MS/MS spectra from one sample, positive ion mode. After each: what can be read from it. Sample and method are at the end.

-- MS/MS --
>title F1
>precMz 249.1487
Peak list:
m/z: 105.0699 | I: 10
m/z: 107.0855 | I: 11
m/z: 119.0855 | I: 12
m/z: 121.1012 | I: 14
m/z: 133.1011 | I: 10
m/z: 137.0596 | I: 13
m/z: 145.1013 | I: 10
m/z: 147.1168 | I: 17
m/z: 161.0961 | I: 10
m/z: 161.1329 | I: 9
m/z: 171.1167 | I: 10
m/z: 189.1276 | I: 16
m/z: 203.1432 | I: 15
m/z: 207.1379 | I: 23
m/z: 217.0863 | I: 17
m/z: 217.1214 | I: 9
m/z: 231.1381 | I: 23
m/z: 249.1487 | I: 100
Ion C15H21O3+, likely [M+H]+ of C15H20O3; structure open. Eluted at 8.9 min.
Peaks:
105.0699 C8H9+ loss of C7H12O3
107.0855 C8H11+ loss of C7H10O3
119.0855 C9H11+ loss of C6H10O3
137.0596 C8H9O2+ loss of C7H12O
145.1013 C11H13+ loss of C4H8O3
147.1168 C11H15+ loss of C4H6O3
161.0961 C11H13O+ loss of C4H8O2
161.1329 C12H17+ loss of C3H4O3
171.1167 C13H15+ loss of C2H6O3
189.1276 C13H17O+ loss of C2H4O2
203.1432 C14H19O+ loss of CH2O2
207.1379 C13H19O2+ loss of C2H2O
217.1214 C14H17O2+ loss of CH4O
231.1381 C15H19O2+ loss of H2O
249.1487 C15H21O3+ precursor

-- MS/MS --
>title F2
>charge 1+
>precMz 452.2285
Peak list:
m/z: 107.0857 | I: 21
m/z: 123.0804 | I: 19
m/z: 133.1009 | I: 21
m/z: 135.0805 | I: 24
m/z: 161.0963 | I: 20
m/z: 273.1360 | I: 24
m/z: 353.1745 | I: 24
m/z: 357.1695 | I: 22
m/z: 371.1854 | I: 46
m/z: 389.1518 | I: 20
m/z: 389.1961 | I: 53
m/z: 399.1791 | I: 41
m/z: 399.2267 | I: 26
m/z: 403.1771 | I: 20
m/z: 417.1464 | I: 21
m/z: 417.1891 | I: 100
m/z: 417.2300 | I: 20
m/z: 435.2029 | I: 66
The ion is C23H34NO8+. Eluted at 7.4 min.
Peaks:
107.0857 C8H11+
161.0963 C11H13O+
273.1360 C16H19NO3+•
353.1745 C22H25O4+ loss of CH9NO4
357.1695 C21H25O5+ loss of C2H9NO3
371.1854 C22H27O5+ loss of CH7NO3
389.1961 C22H29O6+ loss of CH5NO2
399.1791 C23H27O6+ loss of 2 H2O + NH3
435.2029 C23H31O8+ loss of NH3

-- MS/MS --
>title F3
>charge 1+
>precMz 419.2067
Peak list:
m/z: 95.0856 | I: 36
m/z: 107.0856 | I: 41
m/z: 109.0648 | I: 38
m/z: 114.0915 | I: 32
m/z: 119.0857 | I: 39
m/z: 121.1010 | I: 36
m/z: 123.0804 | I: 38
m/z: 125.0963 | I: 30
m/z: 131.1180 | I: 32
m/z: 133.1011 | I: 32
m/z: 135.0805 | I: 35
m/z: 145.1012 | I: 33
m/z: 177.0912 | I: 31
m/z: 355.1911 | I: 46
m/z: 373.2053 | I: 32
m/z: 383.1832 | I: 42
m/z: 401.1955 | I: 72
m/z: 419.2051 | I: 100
Ion C23H31O7+, likely [M+H]+ of C23H30O7; structure open. Eluted at 7.5 min.
Peaks:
95.0856 C7H11+
107.0856 C8H11+
109.0648 C7H9O+
119.0857 C9H11+
125.0963 C8H13O+
145.1012 C11H13+
177.0912 C11H13O2+
355.1911 C22H27O4+ loss of CH2O2 + H2O
401.1955 C23H29O6+ loss of H2O
419.2051 C23H31O7+ precursor

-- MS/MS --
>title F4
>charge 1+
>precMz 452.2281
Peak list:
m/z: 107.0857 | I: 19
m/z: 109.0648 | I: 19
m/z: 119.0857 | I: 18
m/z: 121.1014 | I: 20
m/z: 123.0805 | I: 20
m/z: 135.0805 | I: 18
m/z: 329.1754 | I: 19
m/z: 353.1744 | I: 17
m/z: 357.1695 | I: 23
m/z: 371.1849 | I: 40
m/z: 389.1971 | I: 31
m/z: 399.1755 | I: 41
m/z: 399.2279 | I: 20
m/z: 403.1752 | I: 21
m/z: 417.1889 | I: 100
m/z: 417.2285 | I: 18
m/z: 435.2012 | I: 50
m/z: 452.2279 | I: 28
Ion C23H34NO8+, likely [M+NH4]+ of C23H30O8; structure open. Eluted at 7.6 min.
Peaks:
107.0857 C8H11+
109.0648 C7H9O+
119.0857 C9H11+
329.1754 C20H25O4+ loss of C3H9NO4
353.1744 C22H25O4+ loss of CH9NO4
357.1695 C21H25O5+ loss of C2H9NO3
371.1849 C22H27O5+ loss of CH7NO3
389.1971 C22H29O6+ loss of CH5NO2
403.1752 C22H27O7+ loss of CH7NO
435.2012 C23H31O8+ loss of NH3
452.2279 C23H34NO8+ precursor

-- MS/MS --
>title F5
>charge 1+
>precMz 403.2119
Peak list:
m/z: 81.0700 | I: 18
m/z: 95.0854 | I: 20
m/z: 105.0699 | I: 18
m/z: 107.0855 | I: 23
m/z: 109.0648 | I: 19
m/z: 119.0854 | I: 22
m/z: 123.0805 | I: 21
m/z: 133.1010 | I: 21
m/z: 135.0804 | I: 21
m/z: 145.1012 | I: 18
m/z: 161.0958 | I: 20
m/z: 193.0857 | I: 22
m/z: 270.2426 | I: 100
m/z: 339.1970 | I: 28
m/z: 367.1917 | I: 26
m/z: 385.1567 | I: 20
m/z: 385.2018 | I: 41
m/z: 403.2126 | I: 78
Tentative composition C23H31O6+. Eluted at 8.1 min.
Peaks:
81.0700 C6H9+
95.0854 C7H11+
105.0699 C8H9+
107.0855 C8H11+
109.0648 C7H9O+
119.0854 C9H11+
145.1012 C11H13+
161.0958 C11H13O+
193.0857 C11H13O3+
385.2018 C23H29O5+ loss of H2O
403.2126 C23H31O6+ precursor

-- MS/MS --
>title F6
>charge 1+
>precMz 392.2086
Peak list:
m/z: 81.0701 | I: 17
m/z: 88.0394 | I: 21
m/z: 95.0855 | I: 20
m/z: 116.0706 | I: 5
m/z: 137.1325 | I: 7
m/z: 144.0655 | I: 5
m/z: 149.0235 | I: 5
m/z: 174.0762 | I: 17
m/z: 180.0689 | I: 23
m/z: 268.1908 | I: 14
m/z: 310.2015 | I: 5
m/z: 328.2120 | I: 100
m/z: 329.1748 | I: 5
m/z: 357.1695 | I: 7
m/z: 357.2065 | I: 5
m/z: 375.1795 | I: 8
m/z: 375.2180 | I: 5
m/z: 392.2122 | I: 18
Ion C18H34NO6S+, likely [M+H]+ of C18H33NO6S; structure open. Eluted at 7.8 min.
Peaks:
81.0701 C6H9+
88.0394 C3H6NO2+
95.0855 C7H11+
116.0706 C5H10NO2+
137.1325 C10H17+
144.0655 C6H10NO3+
149.0235 C8H5O3+
174.0762 C7H12NO4+
180.0689 C6H14NO3S+
268.1908 C15H26NO3+ loss of C3H8O3S
310.2015 C17H28NO4+ loss of CH6O2S
328.2120 C17H30NO5+ loss of CH4OS
392.2122 C18H34NO6S+ precursor

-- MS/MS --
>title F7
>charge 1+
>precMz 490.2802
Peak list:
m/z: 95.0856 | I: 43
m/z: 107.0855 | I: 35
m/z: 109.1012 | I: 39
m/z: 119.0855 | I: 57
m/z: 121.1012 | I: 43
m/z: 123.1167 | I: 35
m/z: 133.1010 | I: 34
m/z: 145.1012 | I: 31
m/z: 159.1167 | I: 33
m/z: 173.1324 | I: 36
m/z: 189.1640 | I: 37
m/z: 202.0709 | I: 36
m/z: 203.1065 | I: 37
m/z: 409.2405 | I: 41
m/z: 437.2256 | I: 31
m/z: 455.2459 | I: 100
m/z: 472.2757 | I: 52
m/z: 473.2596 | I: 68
Tentative composition C27H40NO7+. A better scan would help confirm this. Eluted at 9.1 min.
Peaks:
95.0856 C7H11+
107.0855 C8H11+
109.1012 C8H13+
119.0855 C9H11+
123.1167 C9H15+
145.1012 C11H13+
159.1167 C12H15+
173.1324 C13H17+
189.1640 C14H21+
202.0709 C8H12NO5+
203.1065 C13H15O2+

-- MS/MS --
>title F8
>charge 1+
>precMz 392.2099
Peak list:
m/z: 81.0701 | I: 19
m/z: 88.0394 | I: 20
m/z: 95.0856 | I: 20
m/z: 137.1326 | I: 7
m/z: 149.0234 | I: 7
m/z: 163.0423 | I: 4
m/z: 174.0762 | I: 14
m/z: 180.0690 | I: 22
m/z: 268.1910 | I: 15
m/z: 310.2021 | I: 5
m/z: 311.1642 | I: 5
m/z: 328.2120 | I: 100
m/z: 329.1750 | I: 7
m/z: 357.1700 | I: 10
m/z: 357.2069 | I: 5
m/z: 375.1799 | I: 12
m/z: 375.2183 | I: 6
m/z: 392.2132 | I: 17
Ion C18H34NO6S+, likely [M+H]+ of C18H33NO6S; structure open. Eluted at 7.8 min.
Peaks:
81.0701 C6H9+
88.0394 C3H6NO2+
95.0856 C7H11+
137.1326 C10H17+
149.0234 C8H5O3+
163.0423 C6H11O3S+
174.0762 C7H12NO4+
180.0690 C6H14NO3S+
268.1910 C15H26NO3+ loss of C3H8O3S
310.2021 C17H28NO4+ loss of CH6O2S
328.2120 C17H30NO5+ loss of CH4OS
392.2132 C18H34NO6S+ precursor

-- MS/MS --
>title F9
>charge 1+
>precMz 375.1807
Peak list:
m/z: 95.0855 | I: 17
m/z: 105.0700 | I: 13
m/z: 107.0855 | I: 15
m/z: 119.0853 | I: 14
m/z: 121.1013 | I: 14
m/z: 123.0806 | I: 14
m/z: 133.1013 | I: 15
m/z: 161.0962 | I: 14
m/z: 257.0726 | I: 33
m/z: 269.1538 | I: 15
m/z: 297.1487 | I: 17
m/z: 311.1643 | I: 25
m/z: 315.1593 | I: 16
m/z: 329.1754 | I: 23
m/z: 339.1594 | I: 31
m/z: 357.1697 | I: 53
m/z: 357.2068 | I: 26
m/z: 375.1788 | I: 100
Ion C21H27O6+, likely [M+H]+ of C21H26O6; structure open. Eluted at 7.5 min.
Peaks:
95.0855 C7H11+
105.0700 C8H9+
107.0855 C8H11+
119.0853 C9H11+
161.0962 C11H13O+
269.1538 C18H21O2+ loss of C3H6O4
297.1487 C19H21O3+ loss of C2H6O3
311.1643 C20H23O3+ loss of CH2O2 + H2O
315.1593 C19H23O4+ loss of C2H4O2
329.1754 C20H25O4+ loss of CH2O2
339.1594 C21H23O4+ loss of 2 H2O
357.1697 C21H25O5+ loss of H2O
375.1788 C21H27O6+ precursor

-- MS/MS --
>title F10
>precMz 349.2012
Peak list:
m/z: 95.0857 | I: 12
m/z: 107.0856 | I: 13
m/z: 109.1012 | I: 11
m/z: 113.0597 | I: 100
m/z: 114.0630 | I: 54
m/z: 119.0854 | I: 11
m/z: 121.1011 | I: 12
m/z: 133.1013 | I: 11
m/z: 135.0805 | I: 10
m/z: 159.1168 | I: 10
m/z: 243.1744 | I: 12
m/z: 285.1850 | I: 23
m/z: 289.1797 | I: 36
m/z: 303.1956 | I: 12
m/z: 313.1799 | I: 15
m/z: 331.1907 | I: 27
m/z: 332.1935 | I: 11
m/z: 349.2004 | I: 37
Ion C20H29O5+, likely [M+H]+ of C20H28O5; structure open. Eluted at 8.6 min.
Peaks:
95.0857 C7H11+
107.0856 C8H11+
109.1012 C8H13+
113.0597 C6H9O2+
119.0854 C9H11+
159.1168 C12H15+ loss of C8H14O5
243.1744 C17H23O+ loss of C3H6O4
285.1850 C19H25O2+ loss of CH2O2 + H2O
289.1797 C18H25O3+ loss of C2H4O2
303.1956 C19H27O3+ loss of CH2O2
313.1799 C20H25O3+ loss of 2 H2O
331.1907 C20H27O4+ loss of H2O
349.2004 C20H29O5+ precursor

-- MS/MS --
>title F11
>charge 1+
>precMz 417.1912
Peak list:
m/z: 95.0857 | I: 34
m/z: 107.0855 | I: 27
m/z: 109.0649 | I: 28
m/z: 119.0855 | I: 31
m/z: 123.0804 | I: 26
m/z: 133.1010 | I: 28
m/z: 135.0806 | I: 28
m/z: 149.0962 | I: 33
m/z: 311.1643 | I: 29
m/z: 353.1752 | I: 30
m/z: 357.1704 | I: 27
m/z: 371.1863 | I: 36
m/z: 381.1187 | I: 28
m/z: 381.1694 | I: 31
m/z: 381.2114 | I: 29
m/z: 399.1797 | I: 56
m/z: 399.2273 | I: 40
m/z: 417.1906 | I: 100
Ion C23H29O7+, likely [M+H]+ of C23H28O7; structure open. Eluted at 7.3 min.
Peaks:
95.0857 C7H11+
107.0855 C8H11+
109.0649 C7H9O+
119.0855 C9H11+
149.0962 C10H13O+
311.1643 C20H23O3+ loss of C3H6O4
353.1752 C22H25O4+ loss of CH2O2 + H2O
357.1704 C21H25O5+ loss of C2H4O2
371.1863 C22H27O5+ loss of CH2O2
381.1694 C23H25O5+ loss of 2 H2O
399.1797 C23H27O6+ loss of H2O
417.1906 C23H29O7+ precursor

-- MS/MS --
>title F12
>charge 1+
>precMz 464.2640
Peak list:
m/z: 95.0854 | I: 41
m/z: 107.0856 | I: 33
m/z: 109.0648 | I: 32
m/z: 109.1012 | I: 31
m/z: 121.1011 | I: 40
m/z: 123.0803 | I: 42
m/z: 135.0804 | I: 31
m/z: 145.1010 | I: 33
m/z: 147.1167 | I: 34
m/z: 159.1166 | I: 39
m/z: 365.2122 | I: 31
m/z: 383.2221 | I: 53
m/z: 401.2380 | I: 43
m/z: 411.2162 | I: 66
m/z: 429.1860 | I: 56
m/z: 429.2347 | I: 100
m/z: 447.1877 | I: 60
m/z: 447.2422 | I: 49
Ion C25H38NO7+, likely [M+NH4]+ of C25H34O7; structure open. Eluted at 8.6 min.
Peaks:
95.0854 C7H11+
107.0856 C8H11+
109.0648 C7H9O+
109.1012 C8H13+
145.1010 C11H13+
147.1167 C11H15+
159.1166 C12H15+
365.2122 C24H29O3+ loss of CH9NO4
383.2221 C24H31O4+ loss of CH7NO3
411.2162 C25H31O5+ loss of 2 H2O + NH3

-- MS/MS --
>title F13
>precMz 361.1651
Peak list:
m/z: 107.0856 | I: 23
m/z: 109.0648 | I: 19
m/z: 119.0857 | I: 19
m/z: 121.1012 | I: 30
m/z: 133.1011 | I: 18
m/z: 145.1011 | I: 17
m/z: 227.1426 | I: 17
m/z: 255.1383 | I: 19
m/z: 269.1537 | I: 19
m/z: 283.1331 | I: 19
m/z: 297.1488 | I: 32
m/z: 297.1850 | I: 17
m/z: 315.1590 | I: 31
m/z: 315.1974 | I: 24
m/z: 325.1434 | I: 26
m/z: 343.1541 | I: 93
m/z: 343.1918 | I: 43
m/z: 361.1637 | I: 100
Ion C20H25O6+, likely [M+H]+ of C20H24O6; structure open. Eluted at 7.6 min.
Peaks:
107.0856 C8H11+
109.0648 C7H9O+
119.0857 C9H11+
145.1011 C11H13+
227.1426 C16H19O+ loss of C4H6O5
255.1383 C17H19O2+ loss of C3H6O4
269.1537 C18H21O2+ loss of C2H4O4
283.1331 C18H19O3+ loss of C2H6O3
297.1488 C19H21O3+ loss of CH2O2 + H2O
315.1590 C19H23O4+ loss of CH2O2
325.1434 C20H21O4+ loss of 2 H2O
343.1541 C20H23O5+ loss of H2O
361.1637 C20H25O6+ precursor

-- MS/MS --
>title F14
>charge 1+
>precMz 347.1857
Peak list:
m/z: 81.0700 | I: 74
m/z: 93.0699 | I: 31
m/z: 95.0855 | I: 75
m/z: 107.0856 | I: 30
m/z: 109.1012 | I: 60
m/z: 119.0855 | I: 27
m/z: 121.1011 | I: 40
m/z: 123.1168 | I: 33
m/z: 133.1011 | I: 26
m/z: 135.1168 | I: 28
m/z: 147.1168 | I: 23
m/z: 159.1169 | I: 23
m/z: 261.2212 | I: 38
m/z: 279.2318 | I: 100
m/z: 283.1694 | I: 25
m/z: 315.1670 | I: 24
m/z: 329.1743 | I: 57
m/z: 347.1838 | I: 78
The ion is C20H27O5+. Likely class: Prenol lipids. Eluted at 8.9 min.
Peaks:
81.0700 C6H9+
93.0699 C7H9+
95.0855 C7H11+
107.0856 C8H11+
109.1012 C8H13+
119.0855 C9H11+
123.1168 C9H15+
135.1168 C10H15+
147.1168 C11H15+
159.1169 C12H15+ loss of C8H12O5
283.1694 C19H23O2+ loss of CH2O2 + H2O
329.1743 C20H25O4+ loss of H2O
347.1838 C20H27O5+ precursor

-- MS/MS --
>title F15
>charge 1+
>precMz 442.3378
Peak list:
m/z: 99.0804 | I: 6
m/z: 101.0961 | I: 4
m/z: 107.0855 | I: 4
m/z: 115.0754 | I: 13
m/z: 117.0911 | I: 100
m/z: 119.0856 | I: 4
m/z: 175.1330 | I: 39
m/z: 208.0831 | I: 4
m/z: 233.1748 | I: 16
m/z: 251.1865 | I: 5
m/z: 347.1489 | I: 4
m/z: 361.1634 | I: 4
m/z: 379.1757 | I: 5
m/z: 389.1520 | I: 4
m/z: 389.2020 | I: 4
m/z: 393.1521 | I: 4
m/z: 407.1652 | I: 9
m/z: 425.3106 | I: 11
[M+NH4]+ of C21H44O8, probably PPG (7), CC(O)COC(C)COC(C)COC(C)COC(C)COC(C)COC(C)CO. Eluted at 7.1 min.
Chance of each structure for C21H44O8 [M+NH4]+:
0.72 PPG (7), CC(O)COC(C)COC(C)COC(C)COC(C)COC(C)COC(C)CO
0.04 CC(O)COCC(C)OCC(C)OCC(C)OCC(C)OCC(C)OCC(C)O
0.24 something else
Peaks:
99.0804 C6H11O+
107.0855 C8H11+
115.0754 C6H11O2+
117.0911 C6H13O2+
175.1330 C9H19O3+
233.1748 C12H25O4+
425.3106 C21H45O8+ loss of NH3

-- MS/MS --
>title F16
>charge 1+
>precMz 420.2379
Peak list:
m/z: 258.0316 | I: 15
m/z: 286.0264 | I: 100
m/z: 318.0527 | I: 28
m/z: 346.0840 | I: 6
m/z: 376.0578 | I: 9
The ion is C23H34NO6+. A better scan would help confirm this. Much of the strong signal is not assigned to this ion. Eluted at 8.5 min.

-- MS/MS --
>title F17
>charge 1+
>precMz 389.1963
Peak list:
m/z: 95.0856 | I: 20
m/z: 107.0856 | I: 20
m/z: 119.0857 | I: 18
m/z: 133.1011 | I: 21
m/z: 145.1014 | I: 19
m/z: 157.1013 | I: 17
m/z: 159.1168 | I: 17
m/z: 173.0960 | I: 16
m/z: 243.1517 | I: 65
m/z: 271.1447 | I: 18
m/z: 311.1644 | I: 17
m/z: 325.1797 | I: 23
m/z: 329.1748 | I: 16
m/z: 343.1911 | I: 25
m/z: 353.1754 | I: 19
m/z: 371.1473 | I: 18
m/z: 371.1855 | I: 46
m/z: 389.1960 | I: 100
Ion C22H29O6+, likely [M+H]+ of C22H28O6; structure open. Eluted at 7.9 min.
Peaks:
95.0856 C7H11+
107.0856 C8H11+
119.0857 C9H11+
145.1014 C11H13+
157.1013 C12H13+
159.1168 C12H15+
173.0960 C12H13O+
311.1644 C20H23O3+ loss of C2H6O3
325.1797 C21H25O3+ loss of CH2O2 + H2O
329.1748 C20H25O4+ loss of C2H4O2
343.1911 C21H27O4+ loss of CH2O2
353.1754 C22H25O4+ loss of 2 H2O
371.1855 C22H27O5+ loss of H2O
389.1960 C22H29O6+ precursor

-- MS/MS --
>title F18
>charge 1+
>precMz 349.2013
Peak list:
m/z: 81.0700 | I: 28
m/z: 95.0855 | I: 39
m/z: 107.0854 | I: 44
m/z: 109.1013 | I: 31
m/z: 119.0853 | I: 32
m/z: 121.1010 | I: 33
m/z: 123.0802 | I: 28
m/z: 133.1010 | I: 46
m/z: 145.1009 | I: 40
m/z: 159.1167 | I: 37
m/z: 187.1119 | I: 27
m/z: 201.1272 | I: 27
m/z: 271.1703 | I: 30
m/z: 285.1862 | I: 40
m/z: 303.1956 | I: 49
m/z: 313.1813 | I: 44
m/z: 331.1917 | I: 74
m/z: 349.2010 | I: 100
Ion C20H29O5+, likely [M+H]+ of C20H28O5; structure open. Eluted at 9.0 min.
Peaks:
81.0700 C6H9+
95.0855 C7H11+
107.0854 C8H11+
109.1013 C8H13+
119.0853 C9H11+
145.1009 C11H13+
159.1167 C12H15+ loss of C8H14O5
187.1119 C13H15O+ loss of C7H14O4
201.1272 C14H17O+ loss of C6H12O4
303.1956 C19H27O3+ loss of CH2O2
349.2010 C20H29O5+ precursor

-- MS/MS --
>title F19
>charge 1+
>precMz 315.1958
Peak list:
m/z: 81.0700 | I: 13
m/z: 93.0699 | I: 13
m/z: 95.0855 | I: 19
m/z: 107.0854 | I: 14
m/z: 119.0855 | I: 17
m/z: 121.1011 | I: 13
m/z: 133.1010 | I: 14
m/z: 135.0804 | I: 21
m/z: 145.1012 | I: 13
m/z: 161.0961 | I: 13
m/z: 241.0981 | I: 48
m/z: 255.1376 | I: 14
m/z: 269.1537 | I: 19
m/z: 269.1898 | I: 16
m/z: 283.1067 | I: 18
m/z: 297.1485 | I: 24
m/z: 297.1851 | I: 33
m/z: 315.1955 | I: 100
The ion is C20H27O3+. Eluted at 9.2 min.
Peaks:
81.0700 C6H9+
93.0699 C7H9+
95.0855 C7H11+
107.0854 C8H11+
119.0855 C9H11+ loss of C11H16O3
145.1012 C11H13+ loss of C9H14O3
161.0961 C11H13O+ loss of C9H14O2
255.1376 C17H19O2+ loss of C3H8O
269.1537 C18H21O2+ loss of C2H6O
269.1898 C19H25O+ loss of CH2O2
297.1851 C20H25O2+ loss of H2O
315.1955 C20H27O3+ precursor

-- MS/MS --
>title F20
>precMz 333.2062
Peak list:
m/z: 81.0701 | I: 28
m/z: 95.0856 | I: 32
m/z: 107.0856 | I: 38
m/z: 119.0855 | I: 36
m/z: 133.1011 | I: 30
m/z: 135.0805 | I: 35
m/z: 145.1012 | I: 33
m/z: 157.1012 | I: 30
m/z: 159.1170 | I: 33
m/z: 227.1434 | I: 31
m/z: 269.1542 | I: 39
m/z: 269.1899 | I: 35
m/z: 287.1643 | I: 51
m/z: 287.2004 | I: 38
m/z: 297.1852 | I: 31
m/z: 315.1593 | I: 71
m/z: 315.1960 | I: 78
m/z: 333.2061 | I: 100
Ion C20H29O4+, likely [M+H]+ of C20H28O4; structure open. Eluted at 7.8 min.
Peaks:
81.0701 C6H9+
95.0856 C7H11+
107.0856 C8H11+
119.0855 C9H11+
145.1012 C11H13+ loss of C9H16O4
157.1012 C12H13+ loss of C8H16O4
159.1170 C12H15+ loss of C8H14O4
227.1434 C16H19O+ loss of C4H10O3
269.1542 C18H21O2+ loss of C2H8O2
269.1899 C19H25O+ loss of CH2O2 + H2O
287.1643 C18H23O3+ loss of C2H6O
287.2004 C19H27O2+ loss of CH2O2
297.1852 C20H25O2+ loss of 2 H2O
315.1960 C20H27O3+ loss of H2O
333.2061 C20H29O4+ precursor

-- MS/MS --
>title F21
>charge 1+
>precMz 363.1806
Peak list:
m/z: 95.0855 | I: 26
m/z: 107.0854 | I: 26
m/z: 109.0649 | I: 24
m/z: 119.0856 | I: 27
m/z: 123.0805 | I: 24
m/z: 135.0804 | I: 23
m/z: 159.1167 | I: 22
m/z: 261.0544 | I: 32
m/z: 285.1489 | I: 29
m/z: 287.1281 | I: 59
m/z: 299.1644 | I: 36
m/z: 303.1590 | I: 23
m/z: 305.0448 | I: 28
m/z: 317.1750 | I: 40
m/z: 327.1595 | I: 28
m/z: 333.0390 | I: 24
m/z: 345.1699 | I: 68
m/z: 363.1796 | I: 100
Precursor loses H2O to 345.1699, 2 H2O to 327.1595, CH2O2 to 317.1750, CH2O2 + H2O to 299.1644. Low-mass fragments fit 159.1167 C12H15+, 119.0856 C9H11+, 109.0649 C7H9O+, 107.0854 C8H11+, 95.0855 C7H11+. Eluted at 7.9 min.

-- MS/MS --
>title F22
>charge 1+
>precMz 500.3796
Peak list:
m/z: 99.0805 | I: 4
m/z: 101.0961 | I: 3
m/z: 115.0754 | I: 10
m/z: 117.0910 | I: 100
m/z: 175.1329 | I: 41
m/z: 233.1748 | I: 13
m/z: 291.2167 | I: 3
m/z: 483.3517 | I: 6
[M+NH4]+ of C24H50O9, probably PPG (8), CC(O)COC(C)COC(C)COC(C)COC(C)COC(C)COC(C)COC(C)CO. Eluted at 7.7 min.
Chance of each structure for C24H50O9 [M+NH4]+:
0.77 PPG (8), CC(O)COC(C)COC(C)COC(C)COC(C)COC(C)COC(C)COC(C)CO
0.05 OCCCOCCCOCCCOCCCOCCCOCCCOCCCOCCCO
0.04 CC(O)COC(C)COC(C)COC(C)COCC(C)OCC(C)OCC(C)OCC(C)O
0.14 something else
Peaks:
99.0805 C6H11O+
115.0754 C6H11O2+
117.0910 C6H13O2+
175.1329 C9H19O3+
233.1748 C12H25O4+
483.3517 C24H51O9+ loss of NH3

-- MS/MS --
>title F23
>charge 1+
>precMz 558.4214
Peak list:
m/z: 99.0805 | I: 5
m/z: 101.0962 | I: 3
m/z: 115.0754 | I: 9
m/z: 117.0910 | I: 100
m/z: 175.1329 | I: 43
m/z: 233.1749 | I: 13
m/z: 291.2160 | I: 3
Tentatively PPG (9), CC(O)COC(C)COC(C)COC(C)COC(C)COC(C)COC(C)COC(C)COC(C)CO (C27H56O10, [M+NH4]+). Eluted at 8.4 min.
Chance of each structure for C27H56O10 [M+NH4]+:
0.66 PPG (9), CC(O)COC(C)COC(C)COC(C)COC(C)COC(C)COC(C)COC(C)COC(C)CO
0.34 something else
Peaks:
99.0805 C6H11O+
115.0754 C6H11O2+
117.0910 C6H13O2+
175.1329 C9H19O3+
233.1749 C12H25O4+

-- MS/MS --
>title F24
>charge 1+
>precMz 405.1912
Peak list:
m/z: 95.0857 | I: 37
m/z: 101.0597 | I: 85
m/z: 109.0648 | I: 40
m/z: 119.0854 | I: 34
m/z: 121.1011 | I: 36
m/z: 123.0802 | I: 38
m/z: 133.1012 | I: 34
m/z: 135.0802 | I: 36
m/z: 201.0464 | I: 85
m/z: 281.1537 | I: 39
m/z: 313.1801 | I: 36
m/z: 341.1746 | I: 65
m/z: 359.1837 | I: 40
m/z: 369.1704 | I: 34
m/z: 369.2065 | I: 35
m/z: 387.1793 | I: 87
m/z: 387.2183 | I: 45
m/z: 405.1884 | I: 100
Ion C22H29O7+, likely [M+H]+ of C22H28O7; structure open. Eluted at 7.7 min.
Peaks:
95.0857 C7H11+
101.0597 C5H9O2+
109.0648 C7H9O+
119.0854 C9H11+
281.1537 C19H21O2+ loss of C3H8O5
313.1801 C20H25O3+ loss of C2H4O4
341.1746 C21H25O4+ loss of CH2O2 + H2O
369.1704 C22H25O5+ loss of 2 H2O
387.1793 C22H27O6+ loss of H2O
405.1884 C22H29O7+ precursor

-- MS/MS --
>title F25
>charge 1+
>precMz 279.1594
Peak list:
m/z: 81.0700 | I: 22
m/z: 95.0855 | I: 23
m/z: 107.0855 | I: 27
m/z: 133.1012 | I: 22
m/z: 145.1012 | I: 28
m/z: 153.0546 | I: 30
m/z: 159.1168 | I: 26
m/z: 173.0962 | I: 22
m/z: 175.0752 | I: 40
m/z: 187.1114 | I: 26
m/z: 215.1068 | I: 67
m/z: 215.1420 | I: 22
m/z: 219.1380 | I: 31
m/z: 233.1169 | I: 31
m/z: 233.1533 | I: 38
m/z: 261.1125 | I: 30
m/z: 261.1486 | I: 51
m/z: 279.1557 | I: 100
Tentative composition C14H24NaO4+. Eluted at 8.2 min.
Peaks:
81.0700 C6H9+ loss of C8H15NaO4
95.0855 C7H11+ loss of C7H13NaO4
107.0855 C8H11+ loss of C6H13NaO4
145.1012 C11H13+ loss of C3H11NaO4
153.0546 C8H9O3+ loss of C6H15NaO
159.1168 C12H15+ loss of C2H9NaO4
173.0962 C12H13O+ loss of C2H11NaO3
187.1114 C13H15O+ loss of CH9NaO3
219.1380 C14H19O2+ loss of H5NaO2
279.1557 C14H24NaO4+ precursor

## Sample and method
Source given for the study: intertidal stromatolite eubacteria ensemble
Mass spectrometer: Q Exactive
Material: pool water (dissolved organic matter)
Setting: stromatolite barrage pool
Extract: methanol (100%)
Site: S4
Method: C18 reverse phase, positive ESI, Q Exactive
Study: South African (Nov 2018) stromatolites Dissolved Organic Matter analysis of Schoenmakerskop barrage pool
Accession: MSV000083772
